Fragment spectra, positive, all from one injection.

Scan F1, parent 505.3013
70.0654 -> 36 [C4H8N+]; 86.0968 -> 14 [C5H12N+]; 136.0758 -> 29 [C8H10NO+]; 183.1493 -> 4; 229.1546 -> 100 [C11H21N2O3+]
230.1142 -> 5 [C9H16N3O4+]; 230.1576 -> 12; 249.1595 -> 5 [C14H21N2O2+]; 277.1544 -> 3; 505.3010 -> 3 [precursor]
Tentatively CCC(C)C(NC(=O)C1CCCN1C(=O)C(NC(=O)C(N)Cc1ccc(O)cc1)C(C)CC)C(=O)O or a related isomer (C26H40N4O6, [M+H]+). It comes off at 289 s.

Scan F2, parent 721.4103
70.0653 -> 8 [C4H8N+]; 72.0810 -> 10 [C4H10N+]; 86.0604 -> 15 [C4H8NO+]; 89.1078 -> 13 [C4H13N2+]; 131.0816 -> 16 [C5H11N2O2+]
244.1292 -> 23 [C10H18N3O4+]; 247.1768 -> 15 [C10H23N4O3+]; 334.2085 -> 15 [C13H28N5O5+]; 465.2306 -> 13 [C17H33N6O9+]; 721.4072 -> 100 [precursor]
Tentative composition C30H57N8O12+. It comes off at 289 s.

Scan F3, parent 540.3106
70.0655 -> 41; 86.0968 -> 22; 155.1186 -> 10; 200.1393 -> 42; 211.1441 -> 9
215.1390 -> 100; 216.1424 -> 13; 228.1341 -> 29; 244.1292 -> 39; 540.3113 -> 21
Fragments with one fitting formula: 155.1186 C8H15N2O+, 86.0968 C5H12N+, 70.0655 C4H8N+. It comes off at 288 s.

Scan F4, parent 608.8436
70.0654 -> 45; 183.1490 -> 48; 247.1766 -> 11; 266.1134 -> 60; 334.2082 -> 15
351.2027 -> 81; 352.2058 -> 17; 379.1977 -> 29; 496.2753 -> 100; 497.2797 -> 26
Fragments with one fitting formula: 70.0654 C4H8N+. It comes off at 288 s.

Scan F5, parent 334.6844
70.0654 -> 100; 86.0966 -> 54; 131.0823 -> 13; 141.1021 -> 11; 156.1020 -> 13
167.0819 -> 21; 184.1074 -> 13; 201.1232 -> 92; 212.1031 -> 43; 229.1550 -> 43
Fragments with one fitting formula: 86.0966 C5H12N+, 70.0654 C4H8N+. It comes off at 290 s.

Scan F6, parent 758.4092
70.0654 -> 47 [C4H8N+]; 199.1079 -> 26 [C9H15N2O3+]; 212.1029 -> 25 [C9H14N3O3+]; 217.1333 -> 47 [C13H17N2O+]; 227.1027 -> 63 [C10H15N2O4+]
229.1548 -> 36 [C11H21N2O3+]; 245.1243 -> 38 [C9H17N4O4+]; 344.1821 -> 97; 756.3943 -> 23; 758.4065 -> 100 [precursor]
C37H56N7O10+; most likely C37H55N7O10 as [M+H]+. No structure assigned. It comes off at 289 s.

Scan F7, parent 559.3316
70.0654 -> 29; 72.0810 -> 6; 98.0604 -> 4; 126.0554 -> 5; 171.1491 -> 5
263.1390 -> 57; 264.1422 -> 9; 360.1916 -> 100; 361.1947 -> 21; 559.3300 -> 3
[M+H]+ of C29H43N5O6; probably CC(C)C(N)C(=O)NC(C(=O)N1CCCC1C(=O)N1CCCC1C(=O)NC(Cc1ccccc1)C(=O)O)C(C)C or a near isomer. The selected precursor is its M+1 isotope peak. It comes off at 290 s.

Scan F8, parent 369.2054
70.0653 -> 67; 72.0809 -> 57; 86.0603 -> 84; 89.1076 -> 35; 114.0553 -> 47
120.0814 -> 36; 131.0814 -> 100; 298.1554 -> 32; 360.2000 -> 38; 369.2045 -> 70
Fragments with one fitting formula: 131.0814 C5H11N2O2+, 120.0814 C8H10N+, 114.0553 C5H8NO2+, 89.1076 C4H13N2+, 86.0603 C4H8NO+, 72.0809 C4H10N+, 70.0653 C4H8N+. It comes off at 289 s.

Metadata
Organism: Burkholderia cenocepacia
Acquired on: impact II
Strain: J2315
Extract: C18 SPE
Medium: M9 minimal medium
Method: positive mode, impact II
Data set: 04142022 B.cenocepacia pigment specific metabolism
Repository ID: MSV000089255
